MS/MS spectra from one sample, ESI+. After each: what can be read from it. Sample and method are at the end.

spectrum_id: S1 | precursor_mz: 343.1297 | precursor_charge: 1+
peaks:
255.0872 → 9999
254.0799 → 8935 <C15H12NO3+>
168.0797 → 5849 <C12H10N+>
226.0850 → 4826 <C14H12NO2+>
210.0901 → 4672 <C14H12NO+>
253.0727 → 3293
182.0945 → 3134 <C13H12N+>
208.0751 → 2330 <C14H10NO+>
209.0815 → 2070 <C11H13O4+>
181.0867 → 1733 <C10H13O3+>
170.0947 → 1293 <C12H12N+>
183.1025 → 1183 <C10H15O3+>
267.0731 → 1080 <C15H11N2O3+>
180.0818 → 1057
212.0691 → 1049 <C13H10NO2+>
236.0697 → 994 <C15H10NO2+>
240.0619 → 969
176.0333 → 929 <C9H6NO3+>
Interpretation: C18H19N2O5+; most likely C18H18N2O5 as [M+H]+. No structure assigned. Estimated probability 0.86. It comes off at 15.4 min.

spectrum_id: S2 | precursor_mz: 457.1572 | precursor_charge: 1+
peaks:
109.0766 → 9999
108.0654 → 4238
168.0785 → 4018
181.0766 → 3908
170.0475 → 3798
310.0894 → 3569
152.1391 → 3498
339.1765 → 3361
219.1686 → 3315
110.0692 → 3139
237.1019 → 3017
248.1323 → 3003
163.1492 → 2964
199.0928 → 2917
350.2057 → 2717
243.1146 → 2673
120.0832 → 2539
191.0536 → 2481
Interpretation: Tentative formulas, best first: C19H27N6NaO2PS+, score 0.10. Fragments with one fitting formula: 109.0766 C6H9N2+, 108.0654 C3H10NO3+. It comes off at 12.7 min.

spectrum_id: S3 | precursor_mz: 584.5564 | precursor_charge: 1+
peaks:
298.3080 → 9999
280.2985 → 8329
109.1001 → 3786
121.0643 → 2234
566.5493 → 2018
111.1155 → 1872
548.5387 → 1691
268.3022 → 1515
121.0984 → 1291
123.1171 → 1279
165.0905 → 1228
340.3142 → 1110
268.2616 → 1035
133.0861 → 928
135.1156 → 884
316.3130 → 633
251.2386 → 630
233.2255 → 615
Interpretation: Tentative formulas, best first: C36H74NO4+, score 0.80. Top candidate: [M+H]+ of C36H73NO4. Assuming C36H74NO4+: fragments: 566.5493 C36H72NO3+, 548.5387 C36H70NO2+, 298.3080 C19H40NO+, 280.2985 C19H38N+, 268.2616 C17H34NO+, 233.2255 C17H29+, 165.0905 C10H13O2+, 135.1156 C10H15+, 123.1171 C9H15+, 121.0643 C8H9O+, 111.1155 C8H15+, 109.1001 C8H13+. It comes off at 23.8 min.

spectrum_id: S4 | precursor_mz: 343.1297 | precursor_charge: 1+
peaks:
254.0804 → 9999 <C15H12NO3+>
255.0881 → 8681
168.0803 → 6000 <C12H10N+>
226.0860 → 5756 <C14H12NO2+>
210.0907 → 5600 <C14H12NO+>
182.0961 → 3183 <C13H12N+>
253.0733 → 2425
209.0831 → 2220
208.0753 → 2085 <C14H10NO+>
212.0702 → 1656 <C13H10NO2+>
236.0702 → 1296 <C15H10NO2+>
181.0879 → 1149
180.0801 → 1111 <C13H10N+>
240.0674 → 1103
198.0910 → 1072 <C13H12NO+>
183.1031 → 1055
223.0862 → 686 <C14H11N2O+>
242.0806 → 677 <C14H12NO3+>
Interpretation: C18H19N2O5+; most likely C18H18N2O5 as [M+H]+. No structure assigned. Estimated probability 0.86. It comes off at 14.4 min.

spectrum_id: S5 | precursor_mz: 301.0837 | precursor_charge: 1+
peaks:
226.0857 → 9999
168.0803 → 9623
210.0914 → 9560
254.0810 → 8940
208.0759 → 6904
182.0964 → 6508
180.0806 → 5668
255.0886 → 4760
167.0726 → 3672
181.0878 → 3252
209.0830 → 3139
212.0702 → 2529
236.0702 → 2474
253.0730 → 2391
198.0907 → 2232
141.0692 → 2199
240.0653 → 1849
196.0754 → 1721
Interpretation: Fragments with one fitting formula: 141.0692 C11H9+. It comes off at 14.3 min.

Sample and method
Study organism: Environmental
MS platform: Agilent 6545 LC/Q-TOF
Sample: medium: GAM medium
Study: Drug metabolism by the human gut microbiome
Tags: Human microbiome, drug metabolism
Repository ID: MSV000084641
